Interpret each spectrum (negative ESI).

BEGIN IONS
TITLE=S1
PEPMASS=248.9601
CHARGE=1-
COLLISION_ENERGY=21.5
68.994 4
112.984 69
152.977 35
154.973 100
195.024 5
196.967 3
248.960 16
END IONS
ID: Likely inorganic or metal-containing ion. Confidence 0.80. tR 1783 s.

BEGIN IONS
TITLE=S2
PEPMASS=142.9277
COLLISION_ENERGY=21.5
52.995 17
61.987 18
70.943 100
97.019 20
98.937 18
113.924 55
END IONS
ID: Likely inorganic or metal-containing ion. Confidence 0.80. tR 1782 s.

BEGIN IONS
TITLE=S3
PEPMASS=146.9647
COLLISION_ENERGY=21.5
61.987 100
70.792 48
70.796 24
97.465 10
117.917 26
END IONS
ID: Likely inorganic or metal-containing ion. This scan alone may not settle the call. Confidence 0.78. tR 1786 s.

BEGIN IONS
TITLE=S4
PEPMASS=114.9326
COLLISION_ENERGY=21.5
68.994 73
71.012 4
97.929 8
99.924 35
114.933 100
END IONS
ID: Likely inorganic or metal-containing ion. This scan alone may not settle the call. Confidence 0.78. The spectrum may be mixed. tR 1777 s.

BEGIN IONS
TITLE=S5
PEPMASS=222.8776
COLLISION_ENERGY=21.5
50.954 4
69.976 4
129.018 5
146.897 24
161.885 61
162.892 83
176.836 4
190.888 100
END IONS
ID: Likely inorganic or metal-containing ion. Confidence 0.80. tR 1781 s.

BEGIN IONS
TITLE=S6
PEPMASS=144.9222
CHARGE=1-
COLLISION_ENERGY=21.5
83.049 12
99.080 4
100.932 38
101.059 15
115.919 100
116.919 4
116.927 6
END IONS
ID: Likely inorganic or metal-containing ion. Confidence 0.80. tR 1778 s.

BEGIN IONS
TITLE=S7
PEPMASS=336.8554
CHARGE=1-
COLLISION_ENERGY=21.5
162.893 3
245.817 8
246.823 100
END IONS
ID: Likely inorganic or metal-containing ion. Confidence 0.80. tR 1781 s.

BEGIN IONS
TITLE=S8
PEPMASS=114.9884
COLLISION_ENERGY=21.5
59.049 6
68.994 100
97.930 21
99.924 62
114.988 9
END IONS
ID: Likely inorganic or metal-containing ion. This scan alone may not settle the call. Confidence 0.78. The spectrum may be mixed. tR 1784 s.

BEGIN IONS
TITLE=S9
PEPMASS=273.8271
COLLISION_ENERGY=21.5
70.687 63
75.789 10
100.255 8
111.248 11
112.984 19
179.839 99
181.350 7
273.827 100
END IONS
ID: Likely inorganic or metal-containing ion. This scan alone may not settle the call. Confidence 0.78. tR 1785 s.

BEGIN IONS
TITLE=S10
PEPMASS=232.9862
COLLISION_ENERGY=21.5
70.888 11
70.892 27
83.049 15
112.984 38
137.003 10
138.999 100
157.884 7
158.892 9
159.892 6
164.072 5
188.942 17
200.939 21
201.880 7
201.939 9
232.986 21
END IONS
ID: Likely inorganic or metal-containing ion. This scan alone may not settle the call. Confidence 0.78. The spectrum may be mixed. tR 1777 s.

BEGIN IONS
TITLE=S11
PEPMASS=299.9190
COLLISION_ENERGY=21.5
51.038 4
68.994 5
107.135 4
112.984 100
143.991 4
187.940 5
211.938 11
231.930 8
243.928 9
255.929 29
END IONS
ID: Likely inorganic or metal-containing ion. Confidence 0.80. tR 1777 s.

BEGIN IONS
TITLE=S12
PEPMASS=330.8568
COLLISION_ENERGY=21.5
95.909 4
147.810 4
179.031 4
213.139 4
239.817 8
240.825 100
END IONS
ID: Likely inorganic or metal-containing ion. Confidence 0.65. tR 1777 s.

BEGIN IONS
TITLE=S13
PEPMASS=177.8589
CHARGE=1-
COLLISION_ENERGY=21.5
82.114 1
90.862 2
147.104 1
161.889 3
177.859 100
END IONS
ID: Likely inorganic or metal-containing ion. This scan alone may not settle the call. Confidence 0.78. tR 1786 s.

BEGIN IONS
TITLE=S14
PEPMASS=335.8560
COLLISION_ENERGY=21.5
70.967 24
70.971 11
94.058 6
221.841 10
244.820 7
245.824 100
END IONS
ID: Likely inorganic or metal-containing ion. This scan alone may not settle the call. Confidence 0.78. tR 1785 s.

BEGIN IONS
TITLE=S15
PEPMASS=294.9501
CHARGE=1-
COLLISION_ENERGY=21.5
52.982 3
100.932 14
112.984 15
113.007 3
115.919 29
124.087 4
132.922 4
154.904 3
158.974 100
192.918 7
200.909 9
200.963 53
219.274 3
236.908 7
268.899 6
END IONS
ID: Likely inorganic or metal-containing ion. Confidence 0.80. tR 1781 s.

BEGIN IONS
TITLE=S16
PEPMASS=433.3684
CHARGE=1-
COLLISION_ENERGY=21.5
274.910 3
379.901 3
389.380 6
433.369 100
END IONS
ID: The ion is C28H49O3-. tR 1777 s.

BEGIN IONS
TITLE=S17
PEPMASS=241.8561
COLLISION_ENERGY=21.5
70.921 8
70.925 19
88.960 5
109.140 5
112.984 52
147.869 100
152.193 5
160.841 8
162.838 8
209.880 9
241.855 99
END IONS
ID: Likely inorganic or metal-containing ion. This scan alone may not settle the call. Confidence 0.78. tR 1784 s.

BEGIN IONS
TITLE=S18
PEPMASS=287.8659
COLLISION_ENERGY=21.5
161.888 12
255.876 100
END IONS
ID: Likely inorganic or metal-containing ion. This scan alone may not settle the call. Confidence 0.78. tR 1783 s.

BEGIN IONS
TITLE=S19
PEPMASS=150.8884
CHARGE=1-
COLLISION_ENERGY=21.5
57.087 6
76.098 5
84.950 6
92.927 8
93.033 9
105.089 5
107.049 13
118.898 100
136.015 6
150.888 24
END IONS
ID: Likely inorganic or metal-containing ion. This scan alone may not settle the call. Confidence 0.78. tR 1776 s.

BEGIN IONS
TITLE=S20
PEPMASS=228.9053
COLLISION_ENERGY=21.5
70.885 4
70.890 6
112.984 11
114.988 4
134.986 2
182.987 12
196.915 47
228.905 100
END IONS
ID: Likely inorganic or metal-containing ion. Confidence 0.80. tR 1780 s.

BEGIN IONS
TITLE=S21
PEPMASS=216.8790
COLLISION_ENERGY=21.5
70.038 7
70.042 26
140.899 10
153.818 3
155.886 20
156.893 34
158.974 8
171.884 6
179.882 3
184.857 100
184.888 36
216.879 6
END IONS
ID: Likely inorganic or metal-containing ion. Confidence 0.80. The spectrum may be mixed. tR 1782 s.

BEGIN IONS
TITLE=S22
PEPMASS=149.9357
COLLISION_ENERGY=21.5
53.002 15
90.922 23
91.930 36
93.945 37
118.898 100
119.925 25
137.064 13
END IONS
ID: Likely inorganic or metal-containing ion. Confidence 0.80. tR 1781 s.

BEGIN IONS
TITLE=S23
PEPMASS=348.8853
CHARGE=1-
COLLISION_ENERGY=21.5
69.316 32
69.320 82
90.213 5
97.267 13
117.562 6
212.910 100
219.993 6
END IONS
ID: Likely inorganic or metal-containing ion. This scan alone may not settle the call. Confidence 0.78. tR 1777 s.

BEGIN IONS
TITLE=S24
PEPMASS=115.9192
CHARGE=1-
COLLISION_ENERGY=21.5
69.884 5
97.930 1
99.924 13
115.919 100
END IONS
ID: Likely inorganic or metal-containing ion. Confidence 0.80. tR 1776 s.

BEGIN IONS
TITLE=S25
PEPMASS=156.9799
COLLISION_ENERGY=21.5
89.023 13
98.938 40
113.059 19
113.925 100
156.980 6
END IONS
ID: Likely inorganic or metal-containing ion. Confidence 0.80. tR 1777 s.

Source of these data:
Species: Solanum lycopersicum
Instrument: Thermo Q Exactive Plus Orbitrap
Extract: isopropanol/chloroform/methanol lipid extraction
Strain: Moneymaker
Material: roots
Treatment: control (no waterlogging)
Method: C30 reversed phase, negative mode
Run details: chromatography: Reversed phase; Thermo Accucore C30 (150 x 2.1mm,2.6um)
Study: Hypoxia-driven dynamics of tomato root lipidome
